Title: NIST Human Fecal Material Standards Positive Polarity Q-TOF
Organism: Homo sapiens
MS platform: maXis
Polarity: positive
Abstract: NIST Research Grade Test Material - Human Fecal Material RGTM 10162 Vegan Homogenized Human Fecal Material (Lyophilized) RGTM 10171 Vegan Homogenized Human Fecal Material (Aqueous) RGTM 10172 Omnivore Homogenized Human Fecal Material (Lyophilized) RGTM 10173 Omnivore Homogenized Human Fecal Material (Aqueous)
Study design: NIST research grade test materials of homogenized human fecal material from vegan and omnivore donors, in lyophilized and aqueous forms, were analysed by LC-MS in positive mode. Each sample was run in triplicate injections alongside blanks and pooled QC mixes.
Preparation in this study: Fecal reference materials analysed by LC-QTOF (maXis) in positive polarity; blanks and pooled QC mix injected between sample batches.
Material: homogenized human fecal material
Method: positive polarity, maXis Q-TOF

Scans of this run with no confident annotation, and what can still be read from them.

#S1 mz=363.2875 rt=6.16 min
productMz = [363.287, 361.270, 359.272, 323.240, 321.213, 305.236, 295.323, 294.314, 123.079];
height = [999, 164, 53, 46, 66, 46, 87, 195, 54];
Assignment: Ion formula C21H40NaO3+; adduct and structure open. This ion alone may not settle the call.

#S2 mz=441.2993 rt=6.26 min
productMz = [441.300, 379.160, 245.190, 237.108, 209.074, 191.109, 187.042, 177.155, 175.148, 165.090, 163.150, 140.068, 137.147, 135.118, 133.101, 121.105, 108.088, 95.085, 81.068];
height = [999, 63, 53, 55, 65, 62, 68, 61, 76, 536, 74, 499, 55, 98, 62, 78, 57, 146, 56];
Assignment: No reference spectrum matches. Formula: undetermined. Low-mass fragments fit 133.101 C10H13+, 95.085 C7H11+.

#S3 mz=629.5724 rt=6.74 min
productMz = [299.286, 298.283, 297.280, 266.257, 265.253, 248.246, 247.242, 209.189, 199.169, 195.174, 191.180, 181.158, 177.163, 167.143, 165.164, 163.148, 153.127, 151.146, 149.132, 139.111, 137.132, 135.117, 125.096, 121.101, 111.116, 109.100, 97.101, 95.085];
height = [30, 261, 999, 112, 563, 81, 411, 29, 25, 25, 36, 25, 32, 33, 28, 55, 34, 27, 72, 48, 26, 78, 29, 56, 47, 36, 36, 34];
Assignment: Ion formula C38H77O6+; adduct and structure open.

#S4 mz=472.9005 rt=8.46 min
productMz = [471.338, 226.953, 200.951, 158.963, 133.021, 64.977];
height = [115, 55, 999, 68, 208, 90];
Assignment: Reads as inorganic or metal-containing ion.
